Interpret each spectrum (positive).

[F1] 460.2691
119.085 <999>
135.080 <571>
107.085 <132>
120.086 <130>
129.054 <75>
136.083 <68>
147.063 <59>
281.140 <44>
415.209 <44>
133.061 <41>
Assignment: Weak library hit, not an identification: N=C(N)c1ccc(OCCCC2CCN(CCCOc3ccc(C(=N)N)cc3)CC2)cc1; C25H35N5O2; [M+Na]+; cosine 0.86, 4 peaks. Low-mass fragments fit 129.054 C6H9O3+, 119.085 C9H11+, 107.085 C8H11+. Elutes at 5.8 min.

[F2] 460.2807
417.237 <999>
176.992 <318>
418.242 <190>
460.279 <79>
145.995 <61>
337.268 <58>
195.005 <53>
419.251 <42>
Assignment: Tentatively the lipid LPE O-16:1 (C21H44NO6P, [M+Na]+). Confidence 0.54. Elutes at 6.6 min.
Peaks:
  m/z 176.992 C3H7NaO5P+
  m/z 337.268 C19H38NaO3+
  m/z 417.237 C19H39NaO6P+ (loss of C2H5N)
  m/z 460.279 precursor

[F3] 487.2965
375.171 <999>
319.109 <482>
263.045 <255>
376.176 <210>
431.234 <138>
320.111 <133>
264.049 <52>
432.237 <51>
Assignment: [M+H]+ of C29H43O4P; best candidate, uncertain: CC(C)(C)c1cc2c(c(C(C)(C)C)c1)OP(=O)(O)Oc1c(cc(C(C)(C)C)cc1C(C)(C)C)C2. Class: Organic phosphoric acids and derivatives. Confidence 0.53. Elutes at 7.6 min.
Structure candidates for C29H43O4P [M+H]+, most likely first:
  CC(C)(C)c1cc2c(c(C(C)(C)C)c1)OP(=O)(O)Oc1c(cc(C(C)(C)C)cc1C(C)(C)C)C2, p=0.53
  CC(C)(C)c1ccc2c(C(C)(C)C)c1Cc1c(C(C)(C)C)ccc(c1C(C)(C)C)OP(=O)(O)O2, p=0.04
  COP1(=O)Oc2c(cc(C(C)(C)C)cc2C(C)(C)C)-c2cc(C(C)(C)C)cc(C(C)(C)C)c2O1, p=0.04
  CC(C)(C)c1cc2c(c(C(C)(C)C)c1)Cc1c(cc(C(C)(C)C)cc1C(C)(C)C)OP(=O)(O)O2, p=0.04
  none of these, p=0.35
Peaks:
  m/z 263.045 C13H12O4P+
  m/z 319.109 C17H20O4P+
  m/z 375.171 C21H28O4P+
  m/z 431.234 C25H36O4P+ (loss of C4H8)

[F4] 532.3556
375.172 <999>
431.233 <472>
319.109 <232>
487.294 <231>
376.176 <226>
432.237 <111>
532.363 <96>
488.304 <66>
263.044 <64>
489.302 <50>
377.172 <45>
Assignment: Tentative formulas, best first: C31H51NO4P+ (score 0.58, explains 95%). The first would be C31H50NO4P as [M+H]+. Under C31H51NO4P+: main product ions: 487.294 C29H44O4P+, 431.233 C25H36O4P+, 375.172 C21H28O4P+, 319.109 C17H20O4P+, 263.044 C13H12O4P+. Mass differences fit C2H7N to 487.294. Elutes at 7.6 min.

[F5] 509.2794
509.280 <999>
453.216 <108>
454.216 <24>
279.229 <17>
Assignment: [M+Na]+ of C29H43O4P; best candidate, uncertain: CC(C)(C)c1cc2c(c(C(C)(C)C)c1)OP(=O)(O)Oc1c(cc(C(C)(C)C)cc1C(C)(C)C)C2. Another ion of the same compound would help confirm this. Confidence 0.56. Elutes at 7.7 min.
Peaks:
  m/z 453.216 C25H35NaO4P+ (loss of C4H8)
  m/z 509.280 precursor

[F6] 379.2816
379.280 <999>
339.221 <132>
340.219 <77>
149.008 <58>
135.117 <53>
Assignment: Ion formula C21H40NaO4+; adduct and structure open. Another ion of the same compound would help confirm this. Elutes at 8.1 min.

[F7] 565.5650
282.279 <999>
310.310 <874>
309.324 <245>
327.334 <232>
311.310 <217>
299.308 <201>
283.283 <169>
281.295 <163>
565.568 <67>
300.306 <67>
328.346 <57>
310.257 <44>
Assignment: Likely N-[2-(hexadecanoylamino)ethyl]octadecanamide, CCCCCCCCCCCCCCCCCC(=O)NCCNC(=O)CCCCCCCCCCCCCCC or a close isomer (C36H72N2O2, [M+H]+). Confidence 0.73. Elutes at 9.7 min.
Structure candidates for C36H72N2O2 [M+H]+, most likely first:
  N-[2-(hexadecanoylamino)ethyl]octadecanamide, CCCCCCCCCCCCCCCCCC(=O)NCCNC(=O)CCCCCCCCCCCCCCC, p=0.73
  none of these, p=0.27
Peaks:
  m/z 281.295 C18H37N2+
  m/z 282.279 C18H36NO+
  m/z 309.324 C20H41N2+
  m/z 310.310 C20H40NO+
  m/z 327.334 C20H43N2O+
  m/z 565.568 precursor

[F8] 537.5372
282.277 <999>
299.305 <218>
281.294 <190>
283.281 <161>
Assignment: [M+H]+ of C34H68N2O2; a weak lead is N-[2-(hexadecanoylamino)ethyl]hexadecanamide, CCCCCCCCCCCCCCCC(=O)NCCNC(=O)CCCCCCCCCCCCCCC or something close to it. Confidence 0.68. Elutes at 11.4 min.
Structure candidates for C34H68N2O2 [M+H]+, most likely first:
  N-[2-(hexadecanoylamino)ethyl]hexadecanamide, CCCCCCCCCCCCCCCC(=O)NCCNC(=O)CCCCCCCCCCCCCCC, p=0.68
  none of these, p=0.32
Peaks:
  m/z 281.294 C18H37N2+
  m/z 282.277 C18H36NO+
  m/z 299.305 C18H39N2O+

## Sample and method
Organism: Homo sapiens
MS platform: maXis
Preparation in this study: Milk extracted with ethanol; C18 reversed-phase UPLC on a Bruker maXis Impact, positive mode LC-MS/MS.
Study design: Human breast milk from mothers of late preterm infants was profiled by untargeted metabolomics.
Material: breast milk
Clinical group: healthy
Method: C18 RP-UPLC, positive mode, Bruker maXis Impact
Extract: ethanol
Tags: SEED, untargeted metabolomics, human breast milk
